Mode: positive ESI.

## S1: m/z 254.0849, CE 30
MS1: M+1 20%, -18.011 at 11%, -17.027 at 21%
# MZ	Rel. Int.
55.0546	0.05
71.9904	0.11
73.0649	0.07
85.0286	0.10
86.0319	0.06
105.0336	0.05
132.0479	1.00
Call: C12H16NO3S+; most likely C12H15NO3S as [M+H]+. No structure assigned. Likely class: Benzene and substituted derivatives. (p = 0.86). Observed at 5.3 min.
Peak formulas, by exact mass: 132.0479 C5H10NOS+ (loss of C7H6O2) | 105.0336 C7H5O+ (loss of C5H11NO2S) | 85.0286 C4H5O2+ (loss of C8H11NOS) | 73.0649 C4H9O+ (loss of C8H7NO2S) | 71.9904 C2H2NS+ (loss of C10H14O3) | 55.0546 C4H7+ (loss of C8H9NO3S)

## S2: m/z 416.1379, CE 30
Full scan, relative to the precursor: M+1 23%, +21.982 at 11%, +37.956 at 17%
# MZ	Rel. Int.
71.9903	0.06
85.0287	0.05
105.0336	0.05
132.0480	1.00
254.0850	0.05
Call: C18H26NO8S+; most likely C18H25NO8S as [M+H]+. No structure assigned. (p = 0.89). Observed at 5.4 min.
Peak formulas, by exact mass: 254.0850 C12H16NO3S+ (loss of C6H10O5) | 132.0480 C5H10NOS+ | 105.0336 C7H5O+ | 85.0287 C4H5O2+ | 71.9903 C2H2NS+

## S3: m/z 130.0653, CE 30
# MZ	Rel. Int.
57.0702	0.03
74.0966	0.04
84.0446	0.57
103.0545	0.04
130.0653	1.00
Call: Composition C9H8N+; not identified further. This scan alone may not settle the call. The spectrum may be mixed. Observed at 5.3 min.

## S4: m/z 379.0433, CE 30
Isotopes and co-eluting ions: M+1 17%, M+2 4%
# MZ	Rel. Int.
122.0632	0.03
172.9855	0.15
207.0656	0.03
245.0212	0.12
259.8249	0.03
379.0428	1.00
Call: Tentatively Sinapoyl malate, COc1cc(C=CC(=O)OC(CC(=O)O)C(=O)O)cc(OC)c1O (C15H16O9, [M+K]+). This ion alone may not settle the call. (p = 0.52). Observed at 5.4 min.
Peak formulas, by exact mass: 379.0428 precursor | 245.0212 C11H10KO4+ (loss of C4H6O5) | 207.0656 C11H11O4+ (loss of C4H5KO5) | 172.9855 C4H6KO5+

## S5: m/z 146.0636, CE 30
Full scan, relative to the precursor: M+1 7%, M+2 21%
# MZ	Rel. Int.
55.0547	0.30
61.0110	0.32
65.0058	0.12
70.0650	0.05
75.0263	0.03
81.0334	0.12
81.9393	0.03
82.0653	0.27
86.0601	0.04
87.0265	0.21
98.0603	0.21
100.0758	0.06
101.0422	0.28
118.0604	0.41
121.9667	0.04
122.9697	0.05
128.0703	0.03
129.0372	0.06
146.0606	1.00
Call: Losses from the precursor: NH3 to 129.0372, CH3NO to 101.0422, CH4S to 98.0603. By mass alone: 100.0758 C5H10NO+, 98.0603 C5H8NO+, 86.0601 C4H8NO+, 82.0653 C5H8N+, 70.0650 C4H8N+, 55.0547 C4H7+. Observed at 5.2 min.

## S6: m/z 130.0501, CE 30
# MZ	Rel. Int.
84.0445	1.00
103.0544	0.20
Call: Composition C5H8NO3+; not identified further. This scan alone may not settle the call. (p = 0.98) The spectrum may be mixed. Observed at 5.3 min.
Chance of each structure for C5H7NO3 [M+H]+: Pyroglutamic acid, O=C1CCC(C(=O)O)N1 0.10 | none of these 0.90
Peak formulas, by exact mass: 84.0445 C4H6NO+ (loss of CH2O2)

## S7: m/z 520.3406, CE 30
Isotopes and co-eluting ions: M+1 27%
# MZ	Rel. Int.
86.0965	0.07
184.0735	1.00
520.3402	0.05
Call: Probably LPC 18:2, C26H50NO7P, as [M+H]+. (p = 0.84). Observed at 5.2 min.
Peak formulas, by exact mass: 520.3402 precursor | 184.0735 C5H15NO4P+ | 86.0965 C5H12N+

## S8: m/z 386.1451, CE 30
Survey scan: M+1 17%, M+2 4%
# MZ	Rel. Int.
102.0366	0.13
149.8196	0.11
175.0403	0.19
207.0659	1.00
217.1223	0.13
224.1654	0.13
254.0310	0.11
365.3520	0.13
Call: Ion formula probably C17H24NO9+. (p = 0.90). Observed at 5.4 min.
Peak formulas, by exact mass: 224.1654 C13H22NO2+ (loss of C4H2O7) | 217.1223 C14H17O2+ (loss of C3H7NO7) | 207.0659 C11H11O4+ (loss of C6H13NO5)

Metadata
Organism or sample type: Arabidopsis thaliana
Acquired on: Thermo Q Exactive HF hybrid Orbitrap
Material: plant tissue
Method: HILIC amide, positive mode
Study: Arabidopsis Nit1 knockout metabolomics
Accession: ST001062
